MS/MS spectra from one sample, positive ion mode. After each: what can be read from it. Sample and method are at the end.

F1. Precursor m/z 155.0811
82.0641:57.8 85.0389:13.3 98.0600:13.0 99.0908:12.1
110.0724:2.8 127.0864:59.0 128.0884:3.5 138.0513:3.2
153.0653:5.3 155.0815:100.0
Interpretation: Composition C7H11N2O2+; not identified further. This scan alone may not settle the call. Confidence 0.97. Elutes at 55 s.
Peak formulas, by exact mass: 155.0815: precursor | 127.0864: C6H11N2O+ (loss of CO) | 99.0908: C5H11N2+ (loss of C2O2) | 98.0600: C5H8NO+ (loss of C2H3NO) | 85.0389: C3H5N2O+ (loss of C4H6O)
Ranked candidates for C7H10N2O2 [M+H]+: Cyclo-prolylglycine, O=C1NCC(=O)N2CCCC12: 0.21 | 3-propan-2-ylidenepiperazine-2,5-dione, CC(C)=C1NC(=O)CNC1=O: 0.07 | 3-prop-2-enylpiperazine-2,5-dione, C=CCC1NC(=O)CNC1=O: 0.04 | none of these: 0.68

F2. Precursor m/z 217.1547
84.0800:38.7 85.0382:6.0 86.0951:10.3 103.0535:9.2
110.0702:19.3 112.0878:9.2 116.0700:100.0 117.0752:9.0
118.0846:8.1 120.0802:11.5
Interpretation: [M+H]+ of C10H20N2O3; a weak lead is Ornithine-C5:0, CCCCC(=O)NC(CCCN)C(=O)O or something close to it. Likely class: Carboxylic acids and derivatives. Confidence 0.58. Elutes at 56 s.
Peak formulas, by exact mass: 120.0802: C8H10N+ (loss of C2H11NO3) | 116.0700: C5H10NO2+ | 103.0535: C8H7+ | 84.0800: C5H10N+
Ranked candidates for C10H20N2O3 [M+H]+: Lys-C4:0, CCCC(=O)NC(CCCCN)C(=O)O: 0.14 | Ornithine-C5:0, CCCCC(=O)NC(CCCN)C(=O)O: 0.04 | none of these: 0.82

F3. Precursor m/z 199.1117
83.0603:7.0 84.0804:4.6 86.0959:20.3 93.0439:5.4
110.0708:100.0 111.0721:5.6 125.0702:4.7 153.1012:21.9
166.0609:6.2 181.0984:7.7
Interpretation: No annotation. Elutes at 58 s.

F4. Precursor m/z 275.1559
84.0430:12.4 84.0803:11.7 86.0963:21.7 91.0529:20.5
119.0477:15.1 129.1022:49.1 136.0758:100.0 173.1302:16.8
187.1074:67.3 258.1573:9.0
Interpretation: Fragments with one fitting formula: 86.0963 C5H12N+, 84.0803 C5H10N+. Often a marker: 86.0963 (leucine or isoleucine immonium); isomers are possible. Elutes at 58 s.

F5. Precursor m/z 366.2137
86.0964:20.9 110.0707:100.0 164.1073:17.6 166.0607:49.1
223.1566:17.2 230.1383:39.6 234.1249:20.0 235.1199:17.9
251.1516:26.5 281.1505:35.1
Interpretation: [M+H]+ of C17H27N5O4; a weak lead is CCC(C)C(N)C(=O)NC(Cc1cnc[nH]1)C(=O)N1CCCC1C(=O)O or something close to it. Confidence 0.52. Elutes at 59 s.
Peak formulas, by exact mass: 281.1505: C14H21N2O4+ (loss of C3H7N3) | 235.1199: C11H15N4O2+ | 230.1383: C11H20NO4+ | 166.0607: C7H8N3O2+ | 164.1073: C10H14NO+ | 110.0707: C5H8N3+ | 86.0964: C5H12N+
Ranked candidates for C17H27N5O4 [M+H]+: CC(C)CC(N)C(=O)NC(Cc1cnc[nH]1)C(=O)N1CCCC1C(=O)O: 0.30 | CCC(C)C(N)C(=O)NC(Cc1cnc[nH]1)C(=O)N1CCCC1C(=O)O: 0.20 | none of these: 0.50

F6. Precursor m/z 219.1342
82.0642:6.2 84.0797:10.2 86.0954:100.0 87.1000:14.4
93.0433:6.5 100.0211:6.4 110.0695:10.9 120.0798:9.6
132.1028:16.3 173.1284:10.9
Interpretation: Ion formula probably C9H19N2O4+. Confidence 0.58. Elutes at 59 s.
Peak formulas, by exact mass: 173.1284: C8H17N2O2+ (loss of CH2O2) | 132.1028: C6H14NO2+ (loss of C3H5NO2) | 120.0798: C8H10N+ (loss of CH9NO4) | 86.0954: C5H12N+ | 82.0642: C5H8N+
Ranked candidates for C9H18N2O4 [M+H]+: Serylleucine, CC(C)CC(NC(=O)C(N)CO)C(=O)O: 0.07 | Leu-Ser, CC(C)CC(N)C(=O)NC(CO)C(=O)O: 0.03 | none of these: 0.90

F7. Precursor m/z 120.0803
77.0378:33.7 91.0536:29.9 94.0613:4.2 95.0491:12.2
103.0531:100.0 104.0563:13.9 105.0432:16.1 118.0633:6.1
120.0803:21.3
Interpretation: Composition C8H10N+; not identified further. This scan alone may not settle the call. Elutes at 60 s.

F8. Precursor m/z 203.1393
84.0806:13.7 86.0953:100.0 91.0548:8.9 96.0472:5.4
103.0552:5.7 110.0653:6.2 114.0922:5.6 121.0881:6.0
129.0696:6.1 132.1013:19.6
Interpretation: C9H19N2O3+; most likely C9H18N2O3 as [M+H]+. No structure assigned. Elutes at 63 s.

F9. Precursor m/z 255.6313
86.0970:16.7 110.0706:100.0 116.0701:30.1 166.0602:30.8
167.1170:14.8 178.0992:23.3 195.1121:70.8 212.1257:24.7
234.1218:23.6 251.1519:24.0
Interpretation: Unassigned. Elutes at 64 s.

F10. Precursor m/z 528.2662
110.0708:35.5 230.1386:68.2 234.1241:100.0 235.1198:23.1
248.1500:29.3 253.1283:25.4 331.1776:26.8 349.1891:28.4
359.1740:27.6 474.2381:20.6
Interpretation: C23H38N5O9+; most likely C23H37N5O9 as [M+H]+. No structure assigned. Confidence 0.81. Elutes at 65 s.
Peak formulas, by exact mass: 359.1740: C20H25NO5+• | 235.1198: C11H15N4O2+ | 234.1241: C12H16N3O2+ | 230.1386: C11H20NO4+ | 110.0708: C5H8N3+
Ranked candidates for C23H37N5O9 [M+H]+: CC(C)CC(NCC(=O)C(O)C(O)C(O)CO)C(=O)NC(Cc1cnc[nH]1)C(=O)N1CCCC1C(=O)O (in silico): 0.17 | CCC(C)C(NCC(=O)C(O)C(O)C(O)CO)C(=O)NC(Cc1cnc[nH]1)C(=O)N1CCCC1C(=O)O (in silico): 0.03 | none of these: 0.80

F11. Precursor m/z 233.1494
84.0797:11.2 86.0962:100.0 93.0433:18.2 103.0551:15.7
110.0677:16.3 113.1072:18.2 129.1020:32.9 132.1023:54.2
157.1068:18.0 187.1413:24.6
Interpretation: C10H21N2O4+; most likely C10H20N2O4 as [M+H]+. No structure assigned. Confidence 0.90. Elutes at 66 s.
Peak formulas, by exact mass: 132.1023: C6H14NO2+ | 129.1020: C6H13N2O+ | 113.1072: C6H13N2+ | 103.0551: C8H7+ | 86.0962: C5H12N+
Ranked candidates for C10H20N2O4 [M+H]+: 2-[(3-amino-2-hydroxybutanoyl)amino]-4-methylpentanoic acid, CC(C)CC(NC(=O)C(O)C(C)N)C(=O)O: 0.11 | none of these: 0.89

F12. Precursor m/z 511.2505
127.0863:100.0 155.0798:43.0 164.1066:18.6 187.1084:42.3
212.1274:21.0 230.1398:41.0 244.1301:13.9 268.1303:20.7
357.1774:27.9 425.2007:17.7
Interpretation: [M+H]+ of C22H34N6O8; a weak lead is CC(NC(=O)C1CCCN1C(=O)CNC(=O)C1CC(O)CN1C(=O)C1CCCN1C(=O)CN)C(=O)O or something close to it. Confidence 0.68. Elutes at 67 s.
Peak formulas, by exact mass: 425.2007: C19H29N4O7+ (loss of C3H6N2O) | 357.1774: C15H25N4O6+ | 244.1301: C10H18N3O4+ | 212.1274: C11H18NO3+ | 187.1084: C8H15N2O3+ | 164.1066: C10H14NO+ | 155.0798: C5H9N5O+• | 127.0863: C6H11N2O+
Ranked candidates for C22H34N6O8 [M+H]+: CC(NC(=O)C1CCCN1C(=O)CNC(=O)C1CC(O)CN1C(=O)C1CCCN1C(=O)CN)C(=O)O: 0.68 | none of these: 0.32

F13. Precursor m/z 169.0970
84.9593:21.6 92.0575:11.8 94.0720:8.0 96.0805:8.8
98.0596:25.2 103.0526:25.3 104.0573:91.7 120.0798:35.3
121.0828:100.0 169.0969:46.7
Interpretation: Ion formula probably C8H13N2O2+. Elutes at 69 s.

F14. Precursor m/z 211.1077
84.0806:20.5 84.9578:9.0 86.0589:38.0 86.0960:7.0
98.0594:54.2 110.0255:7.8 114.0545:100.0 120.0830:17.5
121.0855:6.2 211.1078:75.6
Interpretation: [M+H]+ of C10H14N2O3; a weak lead is Cyclic-Pro-hyp, O=C1C2CC(O)CN2C(=O)C2CCCN12 or something close to it. Confidence 0.60. Elutes at 69 s.
Peak formulas, by exact mass: 211.1078: precursor | 114.0545: C5H8NO2+ (loss of C5H7NO) | 98.0594: C5H8NO+ | 86.0960: C5H12N+ | 84.0806: C5H10N+
Ranked candidates for C10H14N2O3 [M+H]+: Cyclic-Pro-hyp, O=C1C2CC(O)CN2C(=O)C2CCCN12: 0.60 | none of these: 0.40

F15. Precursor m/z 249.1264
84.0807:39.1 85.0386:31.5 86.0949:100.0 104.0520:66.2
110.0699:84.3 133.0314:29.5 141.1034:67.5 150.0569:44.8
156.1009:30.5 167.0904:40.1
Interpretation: Ion formula probably C10H21N2O3S+. This scan alone may not settle the call. Elutes at 70 s.

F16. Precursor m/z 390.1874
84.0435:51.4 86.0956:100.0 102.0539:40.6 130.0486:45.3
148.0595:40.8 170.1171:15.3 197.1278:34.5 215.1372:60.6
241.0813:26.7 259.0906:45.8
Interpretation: [M+H]+ of C16H27N3O8; a weak lead is Glu-Leu-Glu, CC(C)CC(NC(=O)C(N)CCC(=O)O)C(=O)NC(CCC(=O)O)C(=O)O or something close to it. Confidence 0.50. Elutes at 70 s.
Peak formulas, by exact mass: 241.0813: C10H13N2O5+ | 197.1278: C10H17N2O2+ | 170.1171: C9H16NO2+ | 148.0595: C5H10NO4+ | 86.0956: C5H12N+ | 84.0435: C4H6NO+

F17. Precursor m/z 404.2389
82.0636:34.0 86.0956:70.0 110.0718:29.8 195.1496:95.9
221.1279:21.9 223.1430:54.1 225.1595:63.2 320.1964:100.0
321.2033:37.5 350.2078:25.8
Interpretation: C18H34N3O7+; most likely C18H33N3O7 as [M+H]+. No structure assigned. Likely class: Carboxylic acids and derivatives. This scan alone may not settle the call. Confidence 0.80. Elutes at 74 s.
Peak formulas, by exact mass: 350.2078: C18H28N3O4+ (loss of 3 H2O) | 321.2033: C14H29N2O6+ (loss of C4H5NO) | 320.1964: C17H26N3O3+ (loss of CH8O4) | 225.1595: C12H21N2O2+ | 223.1430: C12H19N2O2+ | 221.1279: C12H17N2O2+ | 195.1496: C11H19N2O+ | 110.0718: C5H8N3+ | 86.0956: C5H12N+

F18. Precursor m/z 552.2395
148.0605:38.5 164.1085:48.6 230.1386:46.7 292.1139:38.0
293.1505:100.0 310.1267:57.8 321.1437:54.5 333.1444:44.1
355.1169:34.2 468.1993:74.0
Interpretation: Ion formula probably C22H38N3O13+. This scan alone may not settle the call. Confidence 0.72. Elutes at 74 s.
Peak formulas, by exact mass: 468.1993: C21H30N3O9+ (loss of CH8O4) | 310.1267: C15H20NO6+ | 293.1505: C15H21N2O4+ | 292.1139: C10H18N3O7+ | 230.1386: C11H20NO4+ | 148.0605: C5H10NO4+

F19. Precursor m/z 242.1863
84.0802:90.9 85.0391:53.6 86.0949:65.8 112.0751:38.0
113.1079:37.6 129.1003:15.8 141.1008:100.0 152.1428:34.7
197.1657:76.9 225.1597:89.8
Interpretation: C12H24N3O2+; most likely C12H23N3O2 as [M+H]+. No structure assigned. Confidence 0.84. Elutes at 75 s.
Peak formulas, by exact mass: 225.1597: C12H21N2O2+ (loss of NH3) | 197.1657: C11H21N2O+ (loss of CH3NO) | 152.1428: C10H18N+ (loss of C2H6N2O2) | 113.1079: C6H13N2+ | 112.0751: C6H10NO+ | 85.0391: C3H5N2O+ | 84.0802: C5H10N+
Ranked candidates for C12H23N3O2 [M+H]+: 3-(4-aminobutyl)-6-(2-methylpropyl)piperazine-2,5-dione, CC(C)CC1NC(=O)C(CCCCN)NC1=O: 0.27 | 3-(4-aminobutyl)-6-[(2S)-butan-2-yl]piperazine-2,5-dione, CCC(C)C1NC(=O)C(CCCCN)NC1=O (in silico): 0.08 | none of these: 0.65

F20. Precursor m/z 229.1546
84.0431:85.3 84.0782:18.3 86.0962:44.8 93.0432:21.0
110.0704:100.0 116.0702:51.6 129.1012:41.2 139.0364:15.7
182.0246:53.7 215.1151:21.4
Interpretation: Composition C11H21N2O3+; not identified further. This scan alone may not settle the call. Some main peaks are unassigned, so the spectrum may be mixed. Elutes at 75 s.

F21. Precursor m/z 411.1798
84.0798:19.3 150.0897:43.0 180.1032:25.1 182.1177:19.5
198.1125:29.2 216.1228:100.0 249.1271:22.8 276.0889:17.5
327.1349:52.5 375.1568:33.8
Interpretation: C16H31N2O8S+; most likely C16H30N2O8S as [M+H]+. No structure assigned. Confidence 0.84. Elutes at 76 s.
Peak formulas, by exact mass: 375.1568: C16H27N2O6S+ (loss of 2 H2O) | 276.0889: C11H18NO5S+ | 249.1271: C10H21N2O3S+ | 216.1228: C10H18NO4+ | 198.1125: C10H16NO3+ | 182.1177: C10H16NO2+ | 84.0798: C5H10N+
Ranked candidates for C16H30N2O8S [M+H]+: CSCCC(NC(=O)C(NCC(=O)C(O)C(O)C(O)CO)C(C)C)C(=O)O (in silico): 0.09 | CSCCC(NC(=O)C(NCC1(O)OCC(O)C(O)C1O)C(C)C)C(=O)O (in silico): 0.04 | none of these: 0.87

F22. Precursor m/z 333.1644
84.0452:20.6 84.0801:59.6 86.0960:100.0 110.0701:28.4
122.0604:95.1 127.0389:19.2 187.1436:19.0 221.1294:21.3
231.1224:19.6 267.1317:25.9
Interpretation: Fragments with one fitting formula: 122.0604 C7H8NO+, 86.0960 C5H12N+, 84.0801 C5H10N+, 84.0452 C4H6NO+. Often a marker: 86.0960 (leucine or isoleucine immonium), 84.0801 (lysine or pipecolate immonium), 84.0452 (glutamate or glutamine fragment); isomers are possible. Elutes at 77 s.

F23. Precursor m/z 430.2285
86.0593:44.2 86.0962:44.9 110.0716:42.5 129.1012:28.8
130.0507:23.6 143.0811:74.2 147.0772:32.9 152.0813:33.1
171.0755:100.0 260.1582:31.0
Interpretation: C18H32N5O7+; most likely C18H31N5O7 as [M+H]+. No structure assigned. This scan alone may not settle the call. Confidence 0.90. Elutes at 77 s.
Peak formulas, by exact mass: 171.0755: C7H11N2O3+ | 152.0813: C7H10N3O+ | 147.0772: C5H11N2O3+ | 143.0811: C6H11N2O2+ | 130.0507: C5H8NO3+ | 110.0716: C5H8N3+ | 86.0962: C5H12N+ | 86.0593: C4H8NO+

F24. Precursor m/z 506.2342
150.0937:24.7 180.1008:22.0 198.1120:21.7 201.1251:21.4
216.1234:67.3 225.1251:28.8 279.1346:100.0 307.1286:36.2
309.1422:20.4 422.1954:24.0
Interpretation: C21H36N3O11+; most likely C21H35N3O11 as [M+H]+. No structure assigned. Confidence 0.75. Elutes at 77 s.
Peak formulas, by exact mass: 279.1346: C14H19N2O4+ | 225.1251: C14H15N3+• | 216.1234: C10H18NO4+ | 201.1251: C12H15N3+• | 198.1120: C10H16NO3+ | 180.1008: C10H14NO2+
Ranked candidates for C21H35N3O11 [M+H]+: CC(C)C(NCC(=O)C(O)C(O)C(O)CO)C(=O)NC(CCC(=O)O)C(=O)N1CCCC1C(=O)O (in silico): 0.13 | none of these: 0.87

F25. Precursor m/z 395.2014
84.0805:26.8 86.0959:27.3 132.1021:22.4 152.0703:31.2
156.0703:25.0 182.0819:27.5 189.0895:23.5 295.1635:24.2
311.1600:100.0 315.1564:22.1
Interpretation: Ion formula probably C16H31N2O9+. This scan alone may not settle the call. Confidence 0.54. Elutes at 78 s.
Peak formulas, by exact mass: 315.1564: C14H23N2O6+ (loss of C2H8O3) | 311.1600: C15H23N2O5+ (loss of CH8O4) | 295.1635: C15H23N2O4+ | 182.0819: C9H12NO3+ | 152.0703: C8H10NO2+ | 132.1021: C6H14NO2+ | 86.0959: C5H12N+ | 84.0805: C5H10N+

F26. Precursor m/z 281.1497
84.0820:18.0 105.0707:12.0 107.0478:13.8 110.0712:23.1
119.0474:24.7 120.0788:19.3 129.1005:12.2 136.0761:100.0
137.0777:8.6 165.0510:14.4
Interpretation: [M+H]+ of C14H20N2O4; a weak lead is Tyrosyl-Valine, CC(C)C(NC(=O)C(N)Cc1ccc(O)cc1)C(=O)O or something close to it. Likely class: Carboxylic acids and derivatives. Confidence 0.58. Elutes at 78 s.
Peak formulas, by exact mass: 136.0761: C8H10NO+ | 105.0707: C8H9+
Ranked candidates for C14H20N2O4 [M+H]+: Tyrosyl-Valine, CC(C)C(NC(=O)C(N)Cc1ccc(O)cc1)C(=O)O: 0.06 | CCCC(N)C(=O)NC(Cc1ccc(O)cc1)C(=O)O: 0.04 | CCCC(NC(=O)C(N)Cc1ccc(O)cc1)C(=O)O (in silico): 0.04 | Val-Tyr, CC(C)C(N)C(=O)NC(Cc1ccc(O)cc1)C(=O)O: 0.04 | none of these: 0.82

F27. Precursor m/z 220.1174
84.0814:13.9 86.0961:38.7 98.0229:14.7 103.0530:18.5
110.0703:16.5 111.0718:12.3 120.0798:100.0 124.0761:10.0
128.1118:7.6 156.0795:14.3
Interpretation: Ion formula probably C9H18NO5+. Confidence 0.66. Elutes at 79 s.
Peak formulas, by exact mass: 124.0761: C7H10NO+ (loss of C2H8O4) | 120.0798: C8H10N+ | 98.0229: C4H4NO2+ | 86.0961: C5H12N+ | 84.0814: C5H10N+

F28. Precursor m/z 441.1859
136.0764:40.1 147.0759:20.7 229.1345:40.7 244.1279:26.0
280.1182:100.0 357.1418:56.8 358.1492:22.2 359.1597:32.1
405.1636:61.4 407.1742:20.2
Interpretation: Ion formula probably C20H29N2O9+. Confidence 0.53. Elutes at 79 s.
Peak formulas, by exact mass: 405.1636: C20H25N2O7+ (loss of 2 H2O) | 359.1597: C19H23N2O5+ (loss of CH6O4) | 358.1492: C16H24NO8+ (loss of C4H5NO) | 357.1418: C16H23NO8+• | 280.1182: C14H18NO5+ | 229.1345: C14H17N2O+ | 147.0759: C5H11N2O3+ | 136.0764: C8H10NO+
Ranked candidates for C20H28N2O9 [M+H]+: O=C(CNC(Cc1ccc(O)cc1)C(=O)N1CCCC1C(=O)O)C(O)C(O)C(O)CO (in silico): 0.08 | O=C(O)C1CCCN1C(=O)C(Cc1ccc(O)cc1)NCC1(O)OC(CO)C(O)C1O (in silico): 0.05 | none of these: 0.87

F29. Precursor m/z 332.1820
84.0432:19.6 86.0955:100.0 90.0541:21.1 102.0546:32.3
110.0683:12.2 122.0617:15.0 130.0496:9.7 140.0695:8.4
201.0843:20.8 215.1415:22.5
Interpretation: C14H26N3O6+; most likely C14H25N3O6 as [M+H]+. No structure assigned. Confidence 0.71. Elutes at 80 s.
Peak formulas, by exact mass: 215.1415: C13H17N3+• | 130.0496: C5H8NO3+ | 102.0546: C4H8NO2+ | 90.0541: C3H8NO2+ | 86.0955: C5H12N+
Ranked candidates for C14H25N3O6 [M+H]+: Ile-Glu-Ala, CCC(C)C(N)C(=O)NC(CCC(=O)O)C(=O)NC(C)C(=O)O: 0.22 | Glu-Ala-Leu, CC(C)CC(NC(=O)C(C)NC(=O)C(N)CCC(=O)O)C(=O)O: 0.04 | Ala-Glu-Ile, CCC(C)C(NC(=O)C(CCC(=O)O)NC(=O)C(C)N)C(=O)O: 0.04 | none of these: 0.70

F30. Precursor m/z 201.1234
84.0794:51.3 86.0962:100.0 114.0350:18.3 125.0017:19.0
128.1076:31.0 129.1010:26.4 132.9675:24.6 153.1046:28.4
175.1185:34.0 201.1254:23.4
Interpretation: Ion formula probably C9H17N2O3+. Elutes at 81 s.

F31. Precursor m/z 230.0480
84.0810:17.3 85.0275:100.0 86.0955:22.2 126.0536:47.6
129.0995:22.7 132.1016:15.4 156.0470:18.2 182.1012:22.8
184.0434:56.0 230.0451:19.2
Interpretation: Ion formula probably C9H12NO4S+. Confidence 0.53. Elutes at 82 s.
Peak formulas, by exact mass: 184.0434: C8H10NO2S+ (loss of CH2O2) | 156.0470: C7H10NOS+ (loss of C2H2O3) | 85.0275: C4H5O2+ | 84.0810: C5H10N+

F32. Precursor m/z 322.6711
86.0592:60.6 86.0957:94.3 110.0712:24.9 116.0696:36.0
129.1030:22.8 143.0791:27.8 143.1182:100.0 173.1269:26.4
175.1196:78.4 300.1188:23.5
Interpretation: Fragments with one fitting formula: 116.0696 C5H10NO2+, 86.0957 C5H12N+, 86.0592 C4H8NO+. Often a marker: 86.0957 (leucine or isoleucine immonium); isomers are possible. Elutes at 83 s.

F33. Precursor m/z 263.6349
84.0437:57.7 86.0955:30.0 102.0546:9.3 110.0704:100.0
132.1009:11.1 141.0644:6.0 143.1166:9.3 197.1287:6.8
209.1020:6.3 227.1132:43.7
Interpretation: Not annotated. Elutes at 83 s.

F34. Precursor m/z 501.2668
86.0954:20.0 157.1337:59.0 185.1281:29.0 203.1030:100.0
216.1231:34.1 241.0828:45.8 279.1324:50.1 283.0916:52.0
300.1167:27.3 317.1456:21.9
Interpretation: C21H37N6O8+; most likely C21H36N6O8 as [M+H]+. No structure assigned. Likely class: Polypeptides. Confidence 0.90. Elutes at 84 s.
Peak formulas, by exact mass: 317.1456: C12H21N4O6+ | 300.1167: C7H18N5O8+ | 283.0916: C12H15N2O6+ | 185.1281: C9H17N2O2+ | 157.1337: C8H17N2O+

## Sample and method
Source: Selenomonas noxia
Instrument: maXis
Preparation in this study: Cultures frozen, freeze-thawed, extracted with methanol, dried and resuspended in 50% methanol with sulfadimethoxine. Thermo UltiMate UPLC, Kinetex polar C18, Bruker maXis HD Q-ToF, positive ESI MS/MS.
Strain: Selenomonas noxia F0398
Medium: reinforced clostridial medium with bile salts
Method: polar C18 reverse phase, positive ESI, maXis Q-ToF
Time: 72 h anaerobic incubation
Material: bacterial culture
Extract: methanol
Data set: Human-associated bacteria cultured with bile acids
